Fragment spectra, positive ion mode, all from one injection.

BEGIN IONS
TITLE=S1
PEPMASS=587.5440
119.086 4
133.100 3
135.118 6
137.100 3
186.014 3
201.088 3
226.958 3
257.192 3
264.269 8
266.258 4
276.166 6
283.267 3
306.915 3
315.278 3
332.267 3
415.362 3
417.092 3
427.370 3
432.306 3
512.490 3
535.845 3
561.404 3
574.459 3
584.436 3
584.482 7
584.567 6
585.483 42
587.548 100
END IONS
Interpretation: Ion formula probably C36H72N2NaO2+. This ion alone may not settle the call. Elutes at 13.5 min.

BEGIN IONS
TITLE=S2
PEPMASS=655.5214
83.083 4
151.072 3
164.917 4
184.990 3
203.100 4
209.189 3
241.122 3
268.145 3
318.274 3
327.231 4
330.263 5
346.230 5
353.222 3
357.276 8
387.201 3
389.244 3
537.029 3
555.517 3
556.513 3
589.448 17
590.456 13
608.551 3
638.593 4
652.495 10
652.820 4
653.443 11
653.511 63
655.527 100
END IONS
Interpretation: Likely inorganic or metal-containing ion. This scan alone may not settle the call. Estimated probability 0.71. Elutes at 13.8 min.

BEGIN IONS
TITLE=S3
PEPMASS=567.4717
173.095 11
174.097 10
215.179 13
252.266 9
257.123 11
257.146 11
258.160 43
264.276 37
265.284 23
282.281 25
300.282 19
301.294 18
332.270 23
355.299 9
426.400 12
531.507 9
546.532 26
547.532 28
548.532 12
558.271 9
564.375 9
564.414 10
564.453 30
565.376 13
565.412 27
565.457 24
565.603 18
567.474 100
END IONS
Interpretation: Ion formula probably C36H64NaO3+. This ion alone may not settle the call. Elutes at 14.0 min.

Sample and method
Sample origin: Mus musculus
Mass spectrometer: maXis
Study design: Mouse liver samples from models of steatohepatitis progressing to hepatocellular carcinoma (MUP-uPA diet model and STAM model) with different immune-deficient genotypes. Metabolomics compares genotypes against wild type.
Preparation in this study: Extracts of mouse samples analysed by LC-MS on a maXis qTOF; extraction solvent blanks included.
Model: MUP-uPA
Genotype: Cd8a knockout
Data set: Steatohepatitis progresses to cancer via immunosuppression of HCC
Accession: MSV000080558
